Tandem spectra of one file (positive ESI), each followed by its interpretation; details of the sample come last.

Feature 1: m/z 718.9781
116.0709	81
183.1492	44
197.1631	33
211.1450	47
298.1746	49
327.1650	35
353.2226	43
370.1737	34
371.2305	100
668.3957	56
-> Low-mass fragments fit 116.0709 C5H10NO2+. Eluted at 3.4 min.

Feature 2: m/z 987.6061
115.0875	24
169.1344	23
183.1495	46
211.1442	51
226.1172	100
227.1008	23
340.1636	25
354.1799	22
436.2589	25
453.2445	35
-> Not annotated. Eluted at 5.0 min.

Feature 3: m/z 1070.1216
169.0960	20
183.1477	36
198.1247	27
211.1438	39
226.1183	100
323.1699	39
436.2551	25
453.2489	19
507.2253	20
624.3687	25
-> Unassigned. Eluted at 5.0 min.

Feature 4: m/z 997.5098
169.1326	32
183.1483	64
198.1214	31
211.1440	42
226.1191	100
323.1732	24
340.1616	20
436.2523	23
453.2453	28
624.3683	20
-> Unassigned. Eluted at 5.0 min.

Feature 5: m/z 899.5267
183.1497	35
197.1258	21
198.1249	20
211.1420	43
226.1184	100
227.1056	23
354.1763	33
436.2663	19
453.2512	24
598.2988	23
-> No annotation. Eluted at 5.1 min.

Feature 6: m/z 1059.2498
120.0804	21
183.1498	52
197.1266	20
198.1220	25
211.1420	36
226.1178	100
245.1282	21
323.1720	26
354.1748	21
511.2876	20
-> Low-mass fragments fit 120.0804 C8H10N+. Eluted at 5.1 min.

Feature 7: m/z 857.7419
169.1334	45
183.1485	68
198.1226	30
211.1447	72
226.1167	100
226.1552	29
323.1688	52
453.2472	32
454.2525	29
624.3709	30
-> Unknown. Eluted at 5.1 min.

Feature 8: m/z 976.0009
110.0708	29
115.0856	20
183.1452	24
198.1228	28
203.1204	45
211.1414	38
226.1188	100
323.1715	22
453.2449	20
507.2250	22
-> Low-mass fragments fit 110.0708 C5H8N3+. Eluted at 5.2 min.

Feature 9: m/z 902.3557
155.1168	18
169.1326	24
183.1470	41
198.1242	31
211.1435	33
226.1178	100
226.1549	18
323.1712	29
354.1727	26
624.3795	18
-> Unassigned. Eluted at 5.3 min.

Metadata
Sample origin: Homo sapiens
Acquired on: maXis
Extract: methanol-water (4:1)
Method: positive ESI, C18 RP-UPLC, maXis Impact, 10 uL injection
Clinical group: healthy
Material: breast milk
Keywords: breast milk, GNPS, SEED CMI
